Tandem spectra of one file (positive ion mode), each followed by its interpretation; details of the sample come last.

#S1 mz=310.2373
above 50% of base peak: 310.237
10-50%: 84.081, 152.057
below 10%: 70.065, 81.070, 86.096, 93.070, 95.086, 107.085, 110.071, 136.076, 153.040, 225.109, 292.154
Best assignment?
Composition C18H32NO3+; not identified further. Confidence 0.91. RT 172 s.
Peak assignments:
70.065 C4H8N+
81.070 C6H9+
84.081 C5H10N+
86.096 C5H12N+
93.070 C7H9+
95.086 C7H11+
107.085 C8H11+
136.076 C8H10NO+
310.237 C18H32NO3+ precursor

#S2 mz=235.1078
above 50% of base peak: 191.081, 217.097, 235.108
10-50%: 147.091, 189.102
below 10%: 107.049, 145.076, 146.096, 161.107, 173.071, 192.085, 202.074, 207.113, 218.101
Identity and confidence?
Tentatively 4-(2-hydroxyethyl)-6,7-dimethyl-1H-quinoxaline-2,3-dione, Cc1cc2[nH]c(=O)c(=O)n(CCO)c2cc1C (C12H14N2O3, [M+H]+). Confidence 0.56. RT 172 s.
Peak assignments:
147.091 C9H11N2+ loss of C3H4O3
161.107 C10H13N2+ loss of C2H2O3
173.071 C10H9N2O+ loss of C2H6O2
189.102 C11H13N2O+ loss of CH2O2
191.081 C10H11N2O2+ loss of C2H4O
217.097 C12H13N2O2+ loss of H2O
235.108 C12H15N2O3+ precursor
Possible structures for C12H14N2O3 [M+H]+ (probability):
4-(2-hydroxyethyl)-6,7-dimethyl-1H-quinoxaline-2,3-dione, Cc1cc2[nH]c(=O)c(=O)n(CCO)c2cc1C 56%
not listed 44%

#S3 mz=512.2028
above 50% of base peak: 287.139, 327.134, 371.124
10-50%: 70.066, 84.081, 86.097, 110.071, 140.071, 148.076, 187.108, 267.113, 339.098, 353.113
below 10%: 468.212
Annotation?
Ion formula probably C26H30N3O8+. Confidence 0.75. RT 173 s.
Peak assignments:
70.066 C4H8N+
84.081 C5H10N+
86.097 C5H12N+
110.071 C5H8N3+
140.071 C7H10NO2+
148.076 C9H10NO+
187.108 C8H15N2O3+
267.113 C16H15N2O2+
287.139 C16H19N2O3+
327.134 C18H19N2O4+
339.098 C18H15N2O5+
353.113 C19H17N2O5+
371.124 C19H19N2O6+
468.212 C25H30N3O6+ loss of CO2

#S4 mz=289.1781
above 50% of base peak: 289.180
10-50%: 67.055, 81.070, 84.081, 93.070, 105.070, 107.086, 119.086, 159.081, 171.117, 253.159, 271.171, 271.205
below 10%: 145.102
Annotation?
Small ions: 119.086 C9H11+, 107.086 C8H11+, 105.070 C8H9+, 93.070 C7H9+, 84.081 C5H10N+, 81.070 C6H9+, 67.055 C5H7+. Possible markers: 84.081 (lysine or pipecolate immonium). RT 174 s.

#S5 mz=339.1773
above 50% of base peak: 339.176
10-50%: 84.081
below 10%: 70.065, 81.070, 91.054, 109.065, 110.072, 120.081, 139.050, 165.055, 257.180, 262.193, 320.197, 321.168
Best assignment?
Losses from the precursor: H2O to 321.168. Ranked ion formulas (unconfirmed): C14H23N6O4+ 0.81. The first would be C14H22N6O4 as [M+H]+. If C14H23N6O4+: fragments: 321.168 C14H21N6O3+, 165.055 C9H9O3+, 139.050 C6H7N2O2+, 120.081 C8H10N+, 110.072 C5H8N3+, 109.065 C7H9O+, 91.054 C7H7+, 84.081 C5H10N+, 81.070 C6H9+, 70.065 C4H8N+. RT 174 s.

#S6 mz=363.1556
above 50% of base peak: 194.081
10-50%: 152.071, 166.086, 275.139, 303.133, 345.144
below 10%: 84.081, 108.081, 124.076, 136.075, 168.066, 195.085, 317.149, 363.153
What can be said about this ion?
Ion formula probably C18H23N2O6+. Confidence 0.50. RT 174 s.
Peak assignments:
84.081 C5H10N+
124.076 C7H10NO+
136.075 C8H10NO+
152.071 C8H10NO2+
166.086 C9H12NO2+
194.081 C10H12NO3+
275.139 C15H19N2O3+ loss of C3H4O3
303.133 C16H19N2O4+ loss of C2H4O2
317.149 C17H21N2O4+ loss of CH2O2
345.144 C18H21N2O5+ loss of H2O
363.153 C18H23N2O6+ precursor

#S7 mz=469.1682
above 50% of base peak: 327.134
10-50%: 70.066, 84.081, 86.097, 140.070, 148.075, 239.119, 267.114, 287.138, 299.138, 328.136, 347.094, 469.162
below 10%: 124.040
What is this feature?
Small ions: 124.040 C6H6NO2+, 86.097 C5H12N+, 84.081 C5H10N+, 70.066 C4H8N+. RT 175 s.

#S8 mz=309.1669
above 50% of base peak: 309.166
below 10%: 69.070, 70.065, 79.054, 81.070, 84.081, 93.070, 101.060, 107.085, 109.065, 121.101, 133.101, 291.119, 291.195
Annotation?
Small ions: 133.101 C10H13+, 121.101 C9H13+, 109.065 C7H9O+, 107.085 C8H11+, 101.060 C5H9O2+, 93.070 C7H9+, 84.081 C5H10N+, 81.070 C6H9+, 79.054 C6H7+, 70.065 C4H8N+, 69.070 C5H9+. Possible markers: 84.081 (lysine or pipecolate immonium), 70.065 (proline immonium). RT 176 s.

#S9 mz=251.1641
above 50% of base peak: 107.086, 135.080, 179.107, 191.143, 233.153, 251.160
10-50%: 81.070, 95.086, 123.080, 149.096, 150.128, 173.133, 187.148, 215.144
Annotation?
Losses from the precursor: H2O to 233.153, 2 H2O to 215.144, C2H4O2 to 191.143, CH2O2 + H2O to 187.148. Small ions: 173.133 C13H17+, 149.096 C10H13O+, 135.080 C9H11O+, 123.080 C8H11O+, 107.086 C8H11+, 95.086 C7H11+, 81.070 C6H9+. RT 177 s.

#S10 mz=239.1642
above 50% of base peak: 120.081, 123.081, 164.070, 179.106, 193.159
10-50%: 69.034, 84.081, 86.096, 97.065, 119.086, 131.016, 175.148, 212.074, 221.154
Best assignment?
Losses from the precursor: H2O to 221.154, CH2O2 to 193.159, CH2O2 + H2O to 175.148. Small ions: 123.081 C8H11O+, 119.086 C9H11+, 97.065 C6H9O+, 86.096 C5H12N+, 69.034 C4H5O+. RT 178 s.

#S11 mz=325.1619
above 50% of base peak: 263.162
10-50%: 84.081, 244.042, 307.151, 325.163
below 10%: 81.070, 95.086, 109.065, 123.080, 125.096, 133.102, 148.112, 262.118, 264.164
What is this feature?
Losses from the precursor: H2O to 307.151. Small ions: 148.112 C10H14N+, 84.081 C5H10N+. RT 178 s.

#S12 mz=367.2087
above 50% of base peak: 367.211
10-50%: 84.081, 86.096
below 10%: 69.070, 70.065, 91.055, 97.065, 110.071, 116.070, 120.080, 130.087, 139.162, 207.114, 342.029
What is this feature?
Small ions: 130.087 C6H12NO2+, 120.080 C8H10N+, 116.070 C5H10NO2+, 110.071 C5H8N3+, 97.065 C6H9O+, 91.055 C7H7+, 86.096 C5H12N+, 84.081 C5H10N+, 70.065 C4H8N+, 69.070 C5H9+. Possible markers: 120.080 (phenylalanine immonium), 110.071 (histidine immonium), 91.055 (benzyl or tropylium). RT 179 s.

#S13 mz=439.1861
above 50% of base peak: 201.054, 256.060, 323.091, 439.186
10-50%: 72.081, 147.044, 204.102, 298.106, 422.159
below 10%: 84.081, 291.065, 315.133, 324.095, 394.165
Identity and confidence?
Ion C24H27N2O6+, likely [M+H]+ of C24H26N2O6; structure open. Confidence 0.87. RT 179 s.
Peak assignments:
72.081 C4H10N+
84.081 C5H10N+
147.044 C9H7O2+
201.054 C12H9O3+
204.102 C12H14NO2+
256.060 C14H10NO4+
291.065 C18H11O4+
298.106 C17H16NO4+
315.133 C17H19N2O4+
323.091 C19H15O5+
394.165 C23H24NO5+ loss of CH3NO
422.159 C24H24NO6+ loss of NH3
439.186 C24H27N2O6+ precursor

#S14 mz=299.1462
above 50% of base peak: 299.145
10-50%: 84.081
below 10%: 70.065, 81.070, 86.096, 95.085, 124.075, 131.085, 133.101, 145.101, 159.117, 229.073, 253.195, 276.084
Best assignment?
Small ions: 159.117 C12H15+, 145.101 C11H13+, 133.101 C10H13+, 131.085 C10H11+, 95.085 C7H11+, 86.096 C5H12N+, 84.081 C5H10N+, 81.070 C6H9+, 70.065 C4H8N+. Possible markers: 86.096 (leucine or isoleucine immonium), 84.081 (lysine or pipecolate immonium), 70.065 (proline immonium). RT 179 s.

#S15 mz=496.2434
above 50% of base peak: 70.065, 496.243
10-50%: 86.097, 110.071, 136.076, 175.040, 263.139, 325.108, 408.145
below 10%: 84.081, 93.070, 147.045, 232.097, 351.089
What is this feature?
Ion C27H34N3O6+, likely [M+H]+ of C27H33N3O6; structure open. This scan alone may not settle the call. Confidence 0.91. RT 179 s.
Peak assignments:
70.065 C4H8N+
84.081 C5H10N+
86.097 C5H12N+
93.070 C7H9+
110.071 C5H8N3+
136.076 C8H10NO+
147.045 C9H7O2+
175.040 C10H7O3+
232.097 C13H14NO3+
263.139 C14H19N2O3+
325.108 C19H17O5+
408.145 C23H22NO6+ loss of C4H12N2
496.243 C27H34N3O6+ precursor
Possible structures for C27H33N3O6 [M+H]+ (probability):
COc1ccc2cc1Oc1cc(cc(OC)c1O)C=CC(=O)NCCCCNCCCNC(=O)C=C2 6%
COc1cc2ccc1Oc1cc(cc(OC)c1O)C=CC(=O)NCCCCNCCCNC(=O)C=C2 (in silico) 4%
COc1c2ccc(c1OC)Oc1cc(ccc1O)C=CC(=O)NCCCNCCCCNC(=O)C=C2 3%
not listed 87%

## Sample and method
Source: Mus musculus
Acquired on: Q Exactive
Preparation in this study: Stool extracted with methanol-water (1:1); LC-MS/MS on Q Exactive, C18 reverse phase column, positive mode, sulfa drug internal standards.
Time: surgery
Material: stool
Sleep: sleep deprivation
Treatment: MV
Extract: methanol-water (1:1)
Strain: C57BL/6N
Method: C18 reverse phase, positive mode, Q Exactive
Latitude and longitude as deposited: 42.06 N, 87.67 W
Title: ONR Primary - Stool
Tags: sleep, GNPS, ONR, Stool, Metabolomics
Repository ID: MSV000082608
